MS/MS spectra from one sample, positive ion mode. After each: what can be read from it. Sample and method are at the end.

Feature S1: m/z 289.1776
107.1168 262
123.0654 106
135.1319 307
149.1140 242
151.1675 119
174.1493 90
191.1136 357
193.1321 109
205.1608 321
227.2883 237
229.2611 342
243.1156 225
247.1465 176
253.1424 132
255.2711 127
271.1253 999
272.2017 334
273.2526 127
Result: Best ion formula, uncertain: C18H25O3+. This scan alone may not settle the call. Much of the strong signal is not assigned to this ion. Retention 2766 s.

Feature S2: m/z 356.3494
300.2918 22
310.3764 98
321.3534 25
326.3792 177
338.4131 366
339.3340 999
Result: Best ion formula, uncertain: C22H46NO2+. Much of the strong signal is not assigned to this ion. Retention 2767 s.

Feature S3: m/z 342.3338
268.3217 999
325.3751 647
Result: Ion formula C21H44NO2+; adduct and structure open. This scan alone may not settle the call. Retention 2782 s.

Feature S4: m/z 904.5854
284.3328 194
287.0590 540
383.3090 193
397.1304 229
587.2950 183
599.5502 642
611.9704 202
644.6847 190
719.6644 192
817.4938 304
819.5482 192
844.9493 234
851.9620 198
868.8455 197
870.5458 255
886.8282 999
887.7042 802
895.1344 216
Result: Best ion formula, uncertain: C47H87NO13P+. Retention 2789 s.

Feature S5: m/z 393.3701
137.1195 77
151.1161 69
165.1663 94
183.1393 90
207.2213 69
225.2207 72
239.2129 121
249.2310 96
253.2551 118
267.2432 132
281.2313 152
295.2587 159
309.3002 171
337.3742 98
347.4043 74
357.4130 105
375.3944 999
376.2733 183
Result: Best ion formula, uncertain: C26H49O2+. This scan alone may not settle the call. Much of the strong signal is not assigned to this ion. Retention 2790 s.

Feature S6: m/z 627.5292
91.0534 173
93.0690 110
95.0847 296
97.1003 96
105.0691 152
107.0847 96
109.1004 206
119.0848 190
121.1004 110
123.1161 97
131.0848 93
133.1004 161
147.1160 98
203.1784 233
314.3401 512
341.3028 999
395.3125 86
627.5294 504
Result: Best ion formula, uncertain: C41H71O4+. Retention 2800 s.
Peak formulas, by exact mass: 627.5294 precursor; 395.3125 C24H43O4+; 341.3028 C21H41O3+; 203.1784 C15H23+; 147.1160 C11H15+; 133.1004 C10H13+; 131.0848 C10H11+; 123.1161 C9H15+; 121.1004 C9H13+; 119.0848 C9H11+; 109.1004 C8H13+; 107.0847 C8H11+; 105.0691 C8H9+; 97.1003 C7H13+; 95.0847 C7H11+; 93.0690 C7H9+; 91.0534 C7H7+

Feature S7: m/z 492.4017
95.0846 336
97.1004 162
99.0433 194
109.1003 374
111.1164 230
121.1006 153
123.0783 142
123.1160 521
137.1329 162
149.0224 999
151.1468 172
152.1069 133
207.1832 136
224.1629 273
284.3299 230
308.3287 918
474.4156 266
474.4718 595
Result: Best ion formula, uncertain: C30H54NO4+. (p = 0.81). Retention 2810 s.
Peak formulas, by exact mass: 308.3287 C21H42N+; 284.3299 C19H42N+; 224.1629 C13H22NO2+; 152.1069 C9H14NO+; 151.1468 C11H19+; 149.0224 C8H5O3+; 123.1160 C9H15+; 121.1006 C9H13+; 111.1164 C8H15+; 109.1003 C8H13+; 99.0433 C5H7O2+; 97.1004 C7H13+; 95.0846 C7H11+

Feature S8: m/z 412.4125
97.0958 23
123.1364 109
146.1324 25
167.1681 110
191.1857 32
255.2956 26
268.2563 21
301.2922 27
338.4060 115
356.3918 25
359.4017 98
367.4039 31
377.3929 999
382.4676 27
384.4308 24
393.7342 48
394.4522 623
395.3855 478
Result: Best ion formula, uncertain: C26H54NO2+. Much of the strong signal is not assigned to this ion. Retention 2820 s.

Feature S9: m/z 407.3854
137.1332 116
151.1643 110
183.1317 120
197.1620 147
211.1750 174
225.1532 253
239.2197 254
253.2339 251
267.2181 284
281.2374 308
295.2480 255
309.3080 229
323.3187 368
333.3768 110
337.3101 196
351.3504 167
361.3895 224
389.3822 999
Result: Ion formula C27H51O2+; adduct and structure open. This scan alone may not settle the call. Much of the strong signal is not assigned to this ion. Retention 2824 s.

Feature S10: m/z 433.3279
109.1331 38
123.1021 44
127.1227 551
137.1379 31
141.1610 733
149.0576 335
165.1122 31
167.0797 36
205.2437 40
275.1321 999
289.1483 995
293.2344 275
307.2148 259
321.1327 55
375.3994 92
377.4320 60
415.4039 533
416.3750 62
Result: Ion formula C27H45O4+; adduct and structure open. This scan alone may not settle the call. Much of the strong signal is not assigned to this ion. Retention 2826 s.

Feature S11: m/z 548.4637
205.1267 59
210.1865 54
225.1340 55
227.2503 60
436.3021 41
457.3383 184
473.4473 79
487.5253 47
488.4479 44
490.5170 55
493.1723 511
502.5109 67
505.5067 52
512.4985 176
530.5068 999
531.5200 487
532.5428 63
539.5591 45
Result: Best ion formula, uncertain: C34H62NO4+. This scan alone may not settle the call. Much of the strong signal is not assigned to this ion. Retention 2835 s.

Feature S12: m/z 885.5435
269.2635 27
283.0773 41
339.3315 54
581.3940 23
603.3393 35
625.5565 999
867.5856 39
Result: Ion formula C47H82O13P+; adduct and structure open. This scan alone may not settle the call. Retention 2839 s.

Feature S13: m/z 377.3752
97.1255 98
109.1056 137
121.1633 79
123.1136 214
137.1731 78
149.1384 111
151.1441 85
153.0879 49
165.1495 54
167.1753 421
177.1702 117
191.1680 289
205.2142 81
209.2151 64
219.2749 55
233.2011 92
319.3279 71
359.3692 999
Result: Best ion formula, uncertain: C26H49O+. This scan alone may not settle the call. Retention 2840 s.

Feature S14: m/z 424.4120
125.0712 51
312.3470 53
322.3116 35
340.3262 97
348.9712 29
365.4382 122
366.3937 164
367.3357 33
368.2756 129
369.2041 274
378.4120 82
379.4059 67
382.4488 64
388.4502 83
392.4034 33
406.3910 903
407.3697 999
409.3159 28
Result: Best ion formula, uncertain: C27H54NO2+. This scan alone may not settle the call. Much of the strong signal is not assigned to this ion. Retention 2846 s.

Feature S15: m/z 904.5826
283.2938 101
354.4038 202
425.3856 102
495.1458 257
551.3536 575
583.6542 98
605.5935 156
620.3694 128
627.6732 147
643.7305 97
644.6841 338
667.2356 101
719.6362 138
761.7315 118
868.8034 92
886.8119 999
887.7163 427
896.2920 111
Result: Best ion formula, uncertain: C47H87NO13P+. This ion alone may not settle the call. Much of the strong signal is not assigned to this ion. Retention 2850 s.

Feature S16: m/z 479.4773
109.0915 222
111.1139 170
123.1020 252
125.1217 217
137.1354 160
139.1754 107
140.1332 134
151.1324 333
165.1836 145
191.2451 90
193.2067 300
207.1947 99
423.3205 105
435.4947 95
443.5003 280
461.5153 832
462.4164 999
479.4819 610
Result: Best ion formula, uncertain: C32H63O2+. This scan alone may not settle the call. Much of the strong signal is not assigned to this ion. Retention 2855 s.

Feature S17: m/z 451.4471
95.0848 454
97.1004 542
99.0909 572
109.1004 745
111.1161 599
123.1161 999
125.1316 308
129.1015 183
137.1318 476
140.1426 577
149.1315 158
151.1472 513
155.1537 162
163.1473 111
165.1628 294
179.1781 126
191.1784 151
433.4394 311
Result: Fragments with one fitting formula: 165.1628 C12H21+, 163.1473 C12H19+, 155.1537 C9H19N2+, 151.1472 C11H19+, 149.1315 C11H17+, 140.1426 C9H18N+, 137.1318 C10H17+, 129.1015 C6H13N2O+, 125.1316 C9H17+, 123.1161 C9H15+, 111.1161 C8H15+, 109.1004 C8H13+, 99.0909 C5H11N2+, 97.1004 C7H13+, 95.0848 C7H11+. Retention 2860 s.

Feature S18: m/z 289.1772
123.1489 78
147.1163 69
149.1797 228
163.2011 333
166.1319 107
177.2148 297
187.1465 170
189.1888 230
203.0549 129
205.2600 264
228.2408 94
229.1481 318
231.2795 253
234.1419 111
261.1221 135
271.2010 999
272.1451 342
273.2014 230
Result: Best ion formula, uncertain: C18H25O3+. This scan alone may not settle the call. Much of the strong signal is not assigned to this ion. Retention 2865 s.

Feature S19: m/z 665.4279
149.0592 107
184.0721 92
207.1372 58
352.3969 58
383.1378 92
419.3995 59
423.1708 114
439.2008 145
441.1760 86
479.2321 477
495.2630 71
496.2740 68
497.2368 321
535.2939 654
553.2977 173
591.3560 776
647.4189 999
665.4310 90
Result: Tentative formulas, best first: C31H61N4O11+ 0.17. Mass differences fit H2O to 647.4189. Retention 2873 s.

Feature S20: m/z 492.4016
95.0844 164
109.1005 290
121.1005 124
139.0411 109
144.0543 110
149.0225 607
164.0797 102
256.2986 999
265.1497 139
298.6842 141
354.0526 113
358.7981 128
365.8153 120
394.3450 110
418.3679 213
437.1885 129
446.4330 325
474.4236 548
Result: Fragments with one fitting formula: 144.0543 C8H6N3+, 121.1005 C9H13+, 109.1005 C8H13+, 95.0844 C7H11+. Retention 2877 s.

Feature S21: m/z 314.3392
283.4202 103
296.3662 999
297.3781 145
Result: Best ion formula, uncertain: C20H44NO+. This scan alone may not settle the call. Retention 2879 s.

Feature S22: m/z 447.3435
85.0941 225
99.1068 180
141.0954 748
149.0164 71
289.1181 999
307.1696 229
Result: Ion C28H47O4+, likely [M+H]+ of C28H46O4; structure open. Much of the strong signal is not assigned to this ion. Retention 2883 s.

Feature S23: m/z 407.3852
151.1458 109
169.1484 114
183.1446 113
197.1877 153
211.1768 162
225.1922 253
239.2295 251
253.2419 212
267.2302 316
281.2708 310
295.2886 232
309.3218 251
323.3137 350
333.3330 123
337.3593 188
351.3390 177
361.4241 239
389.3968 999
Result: Ion formula C27H51O2+; adduct and structure open. This scan alone may not settle the call. Much of the strong signal is not assigned to this ion. Retention 2885 s.

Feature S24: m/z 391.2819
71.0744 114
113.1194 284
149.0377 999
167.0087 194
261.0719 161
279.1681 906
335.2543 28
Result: Likely siloxane background ion. (p = 0.95). Retention 2887 s.

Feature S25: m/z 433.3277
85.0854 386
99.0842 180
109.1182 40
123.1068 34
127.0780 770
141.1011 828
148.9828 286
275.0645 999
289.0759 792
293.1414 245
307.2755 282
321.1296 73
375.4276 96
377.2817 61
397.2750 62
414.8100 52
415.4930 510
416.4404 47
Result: Ion formula C27H45O4+; adduct and structure open. This scan alone may not settle the call. Much of the strong signal is not assigned to this ion. Retention 2896 s.

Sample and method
Source: Homo sapiens
Instrument: LTQ Orbitrap Velos
Sample: time: 24 h; extract: MPLEx chloroform phase (lipids); treatment: mock infection; method: lipidomics, positive mode, HSS T3 column, LTQ Orbitrap Velos; material: primary human microvascular endothelial cells
Data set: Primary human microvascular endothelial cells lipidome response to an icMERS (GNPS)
Tags: omics, lipidomics, MERS-CoV
Accession: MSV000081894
